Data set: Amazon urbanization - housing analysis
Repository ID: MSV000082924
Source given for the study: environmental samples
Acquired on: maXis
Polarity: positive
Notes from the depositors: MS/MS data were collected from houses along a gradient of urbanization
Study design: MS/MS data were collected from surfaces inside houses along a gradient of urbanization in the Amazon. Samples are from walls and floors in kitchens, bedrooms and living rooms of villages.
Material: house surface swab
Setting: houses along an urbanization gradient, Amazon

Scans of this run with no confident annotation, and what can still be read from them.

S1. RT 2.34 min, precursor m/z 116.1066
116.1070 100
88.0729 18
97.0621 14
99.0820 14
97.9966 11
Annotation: Ion formula probably C6H14NO+. This scan alone may not settle the call.

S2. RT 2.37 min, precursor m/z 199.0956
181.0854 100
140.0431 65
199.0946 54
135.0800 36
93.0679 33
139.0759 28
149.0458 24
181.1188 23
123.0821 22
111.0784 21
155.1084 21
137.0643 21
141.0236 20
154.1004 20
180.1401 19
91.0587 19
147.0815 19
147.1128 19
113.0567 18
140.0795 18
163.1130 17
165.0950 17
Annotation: Ion formula probably C10H15O4+. Some main peaks are unassigned, so the spectrum may be mixed.

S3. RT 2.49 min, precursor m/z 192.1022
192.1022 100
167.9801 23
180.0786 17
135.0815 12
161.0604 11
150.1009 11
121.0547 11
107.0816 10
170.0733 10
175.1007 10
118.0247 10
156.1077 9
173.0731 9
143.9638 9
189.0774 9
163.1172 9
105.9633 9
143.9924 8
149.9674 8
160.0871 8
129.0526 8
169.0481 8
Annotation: Ion formula probably C11H14NO2+.

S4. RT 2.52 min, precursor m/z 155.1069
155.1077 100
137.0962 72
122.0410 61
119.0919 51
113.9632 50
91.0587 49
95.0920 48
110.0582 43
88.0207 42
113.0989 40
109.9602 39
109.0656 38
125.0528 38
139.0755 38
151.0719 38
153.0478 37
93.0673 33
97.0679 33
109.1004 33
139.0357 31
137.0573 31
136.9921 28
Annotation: Composition C9H15O2+; not identified further. Some main peaks are unassigned, so the spectrum may be mixed.

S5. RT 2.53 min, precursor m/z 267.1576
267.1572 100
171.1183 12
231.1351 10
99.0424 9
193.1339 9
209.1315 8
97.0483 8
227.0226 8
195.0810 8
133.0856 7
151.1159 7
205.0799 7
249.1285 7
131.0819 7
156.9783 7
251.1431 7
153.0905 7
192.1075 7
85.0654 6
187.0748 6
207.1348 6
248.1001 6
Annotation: Ion formula probably C15H23O4+.

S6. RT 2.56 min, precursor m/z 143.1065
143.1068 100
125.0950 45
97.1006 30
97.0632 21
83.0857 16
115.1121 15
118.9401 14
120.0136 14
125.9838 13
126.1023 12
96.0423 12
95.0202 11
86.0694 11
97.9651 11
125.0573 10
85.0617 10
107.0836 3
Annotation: Composition C8H15O2+; not identified further.

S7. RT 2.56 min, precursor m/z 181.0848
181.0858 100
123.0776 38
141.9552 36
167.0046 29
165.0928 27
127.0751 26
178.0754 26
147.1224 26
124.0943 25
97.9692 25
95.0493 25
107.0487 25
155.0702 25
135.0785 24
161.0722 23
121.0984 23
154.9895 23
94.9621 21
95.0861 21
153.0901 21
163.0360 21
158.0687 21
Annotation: Ion formula probably C10H13O3+. Some main peaks are unassigned, so the spectrum may be mixed.

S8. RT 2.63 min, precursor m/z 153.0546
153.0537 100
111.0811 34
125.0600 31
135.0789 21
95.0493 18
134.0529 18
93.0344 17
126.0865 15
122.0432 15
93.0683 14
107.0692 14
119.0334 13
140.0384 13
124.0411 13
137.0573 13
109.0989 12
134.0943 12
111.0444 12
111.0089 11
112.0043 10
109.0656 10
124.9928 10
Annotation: Ion formula probably C8H9O3+. This scan alone may not settle the call.
